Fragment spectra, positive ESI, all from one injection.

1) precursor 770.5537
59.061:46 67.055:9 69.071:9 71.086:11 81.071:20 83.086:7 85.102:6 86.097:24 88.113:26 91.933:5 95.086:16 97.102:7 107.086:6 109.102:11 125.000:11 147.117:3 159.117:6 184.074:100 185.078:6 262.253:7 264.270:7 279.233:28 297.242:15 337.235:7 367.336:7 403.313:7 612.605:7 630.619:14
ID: Low-mass fragments fit 109.102 C8H13+, 107.086 C8H11+, 97.102 C7H13+, 95.086 C7H11+, 88.113 C5H14N+, 86.097 C5H12N+, 85.102 C6H13+, 83.086 C6H11+, 81.071 C6H9+, 71.086 C5H11+, 69.071 C5H9+, 67.055 C5H7+, 59.061 C2H7N2+. tR 14.1 min.

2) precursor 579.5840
55.055:3 59.061:15[C2H7N2+] 69.071:5[C5H9+] 71.086:4[C5H11+] 81.071:5[C6H9+] 83.086:3 88.113:3 91.931:4 95.086:4[C7H11+] 109.102:4 266.284:67[C18H36N+] 267.288:26 281.294:3 295.312:22[C19H39N2+] 296.295:85[C19H38NO+] 297.298:10 309.327:20[C20H41N2+] 310.310:100[C20H40NO+] 311.315:12 312.327:18[C20H42NO+] 313.326:18 324.327:5[C21H42NO+] 327.338:4[C20H43N2O+] 524.314:3 560.574:6 561.580:11 570.628:3 579.587:58[C37H75N2O2+ (precursor)]
ID: Tentatively N-[2-(heptadecanoylamino)ethyl]octadecanamide, CCCCCCCCCCCCCCCCCC(=O)NCCNC(=O)CCCCCCCCCCCCCCCC or a related isomer (C37H74N2O2, [M+H]+). Estimated probability 0.68. tR 14.1 min.
Structure candidates for C37H74N2O2 [M+H]+, most likely first: 0.68 N-[2-(heptadecanoylamino)ethyl]octadecanamide, CCCCCCCCCCCCCCCCCC(=O)NCCNC(=O)CCCCCCCCCCCCCCCC; 0.32 something else

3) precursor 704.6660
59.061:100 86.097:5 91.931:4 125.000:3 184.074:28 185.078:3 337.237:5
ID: Low-mass fragments fit 86.097 C5H12N+, 59.061 C2H7N2+. Ranked ion formulas (unconfirmed): C44H86N3O3+, score 0.40. tR 14.1 min.

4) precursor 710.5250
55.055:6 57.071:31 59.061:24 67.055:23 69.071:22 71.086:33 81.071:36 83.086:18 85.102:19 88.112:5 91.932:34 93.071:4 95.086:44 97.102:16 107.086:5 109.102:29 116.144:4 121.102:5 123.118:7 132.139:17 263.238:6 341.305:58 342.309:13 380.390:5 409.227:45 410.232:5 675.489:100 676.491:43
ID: Neutral losses: H2O + NH3 to 675.489. Low-mass fragments fit 132.139 C7H18NO+, 123.118 C9H15+, 109.102 C8H13+, 97.102 C7H13+, 95.086 C7H11+, 85.102 C6H13+, 83.086 C6H11+, 81.071 C6H9+, 71.086 C5H11+, 69.071 C5H9+, 67.055 C5H7+, 59.061 C2H7N2+, 57.071 C4H9+, 55.055 C4H7+. tR 14.1 min.

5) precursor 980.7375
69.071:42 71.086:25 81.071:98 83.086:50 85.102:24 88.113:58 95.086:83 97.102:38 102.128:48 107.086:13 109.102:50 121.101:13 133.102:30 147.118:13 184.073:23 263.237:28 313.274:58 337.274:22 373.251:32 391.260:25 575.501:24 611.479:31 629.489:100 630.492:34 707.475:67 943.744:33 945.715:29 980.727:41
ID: Low-mass fragments fit 147.118 C11H15+, 109.102 C8H13+, 107.086 C8H11+, 102.128 C6H16N+, 97.102 C7H13+, 95.086 C7H11+, 88.113 C5H14N+, 85.102 C6H13+, 83.086 C6H11+, 81.071 C6H9+, 71.086 C5H11+, 69.071 C5H9+. tR 14.1 min.

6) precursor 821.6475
59.061:100[C2H7N2+] 60.082:3 69.071:5[C5H9+] 81.071:6[C6H9+] 86.097:24[C5H12N+] 88.113:5[C5H14N+] 91.934:5 93.071:5[C7H9+] 95.086:6[C7H11+] 104.108:4[C5H14NO+] 105.071:3 109.102:4 125.000:8 146.982:7 147.117:3 159.118:5[C12H15+] 184.074:89 185.077:4 277.217:7 363.250:10 367.335:8 368.340:4 399.363:4 403.315:6 437.202:4 638.574:7 639.586:3 762.576:5[C43H82NNaO6P+ (loss of C3H9N)]
ID: Ion C46H91N2NaO6P+, likely [M+Na]+ of C46H91N2O6P; structure open. Estimated probability 0.87. tR 14.1 min.

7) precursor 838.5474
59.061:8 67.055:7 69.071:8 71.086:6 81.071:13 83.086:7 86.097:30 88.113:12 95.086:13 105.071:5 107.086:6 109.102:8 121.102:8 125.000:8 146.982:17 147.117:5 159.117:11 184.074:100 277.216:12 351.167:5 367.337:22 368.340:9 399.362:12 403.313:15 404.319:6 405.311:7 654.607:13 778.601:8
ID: Low-mass fragments fit 109.102 C8H13+, 105.071 C8H9+, 95.086 C7H11+, 88.113 C5H14N+, 86.097 C5H12N+, 83.086 C6H11+, 81.071 C6H9+, 71.086 C5H11+, 69.071 C5H9+, 67.055 C5H7+, 59.061 C2H7N2+. tR 14.1 min.

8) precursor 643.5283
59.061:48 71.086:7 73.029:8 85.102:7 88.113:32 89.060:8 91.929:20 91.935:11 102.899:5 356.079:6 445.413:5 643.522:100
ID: Low-mass fragments fit 89.060 C4H9O2+, 88.113 C5H14N+, 85.102 C6H13+, 73.029 C3H5O2+, 71.086 C5H11+, 59.061 C2H7N2+. Often a marker: 89.060 (polyethylene glycol unit); isomers are possible. tR 14.1 min.

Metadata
Organism or sample type: Homo sapiens
Instrument: Q-Exactive
Preparation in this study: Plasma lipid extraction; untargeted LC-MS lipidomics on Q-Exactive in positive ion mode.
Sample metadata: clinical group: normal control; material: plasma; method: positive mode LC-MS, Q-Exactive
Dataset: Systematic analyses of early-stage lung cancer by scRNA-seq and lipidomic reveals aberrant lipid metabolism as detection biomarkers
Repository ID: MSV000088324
